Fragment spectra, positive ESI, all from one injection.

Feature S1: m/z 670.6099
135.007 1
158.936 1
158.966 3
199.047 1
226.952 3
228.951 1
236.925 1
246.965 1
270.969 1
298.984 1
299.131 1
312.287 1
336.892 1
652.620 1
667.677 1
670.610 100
Likely inorganic or metal-containing ion. A better scan would help confirm this. Retention 11.5 min.

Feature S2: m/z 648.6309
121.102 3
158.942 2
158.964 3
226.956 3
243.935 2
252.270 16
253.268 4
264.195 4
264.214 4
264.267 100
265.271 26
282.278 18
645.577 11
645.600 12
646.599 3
A weak lead: Cer 42:2;O2, C42H81NO3, [M+H]+. Retention 11.5 min.
Annotated peaks: 282.278 = C18H36NO+; 264.267 = C18H34N+

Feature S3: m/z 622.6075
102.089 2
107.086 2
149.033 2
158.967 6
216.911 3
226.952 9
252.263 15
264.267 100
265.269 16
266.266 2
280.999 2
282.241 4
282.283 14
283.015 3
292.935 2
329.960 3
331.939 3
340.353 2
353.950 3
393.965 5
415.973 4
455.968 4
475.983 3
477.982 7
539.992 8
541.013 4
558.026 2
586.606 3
Probably Cer 40:1;O2, C40H79NO3, as [M+H]+. Retention 11.6 min.
Annotated peaks: 264.267 = C18H34N+

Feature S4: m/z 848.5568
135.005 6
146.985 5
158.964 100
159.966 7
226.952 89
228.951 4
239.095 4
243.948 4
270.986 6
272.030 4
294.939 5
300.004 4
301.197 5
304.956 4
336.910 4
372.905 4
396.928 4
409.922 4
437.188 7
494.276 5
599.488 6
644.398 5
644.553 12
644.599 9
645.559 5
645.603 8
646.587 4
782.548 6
Best ion formula, uncertain: C46H84KNO8P+. Another ion of the same compound would help confirm this. Retention 11.6 min.
Annotated peaks: 782.548 = C42H82KNO7P+ loss of C4H2O; 644.599 = C42H78NO3+; 644.398 = C32H64KNO7P+; 301.197 = C23H25+; 294.939 = C9H5KO7P+; 146.985 = C6H4KO2+

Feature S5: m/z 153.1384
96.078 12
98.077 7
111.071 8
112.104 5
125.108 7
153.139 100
The ion is C9H17N2+. Retention 11.6 min.

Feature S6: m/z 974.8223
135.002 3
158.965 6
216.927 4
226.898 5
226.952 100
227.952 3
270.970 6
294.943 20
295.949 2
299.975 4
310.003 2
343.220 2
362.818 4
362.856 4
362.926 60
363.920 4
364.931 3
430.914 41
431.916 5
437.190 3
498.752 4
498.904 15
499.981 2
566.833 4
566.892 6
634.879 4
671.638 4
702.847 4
Best ion formula, uncertain: C63H108NO6+. A better scan would help confirm this. Some main peaks are unassigned, so the spectrum may be mixed. Retention 11.7 min.

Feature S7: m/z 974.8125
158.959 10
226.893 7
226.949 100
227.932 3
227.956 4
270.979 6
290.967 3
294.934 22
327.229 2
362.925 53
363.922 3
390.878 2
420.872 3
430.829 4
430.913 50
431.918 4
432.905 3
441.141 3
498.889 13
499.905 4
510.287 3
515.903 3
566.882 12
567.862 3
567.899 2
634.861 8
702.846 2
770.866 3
Probably not a sample metabolite as such: salt cluster ion, C14H14O28Na15+. Retention 11.7 min.

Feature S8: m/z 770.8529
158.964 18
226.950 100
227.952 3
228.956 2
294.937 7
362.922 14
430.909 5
Probably not a sample metabolite as such: salt cluster ion, C11H7O18F6Na10+. A better scan would help confirm this. Retention 11.8 min.

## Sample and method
Source given for the study: animalia
Mass spectrometer: maXis
Preparation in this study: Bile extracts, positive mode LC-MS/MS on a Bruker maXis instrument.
Material: bile
Method: positive mode LC-MS/MS, maXis
Dataset: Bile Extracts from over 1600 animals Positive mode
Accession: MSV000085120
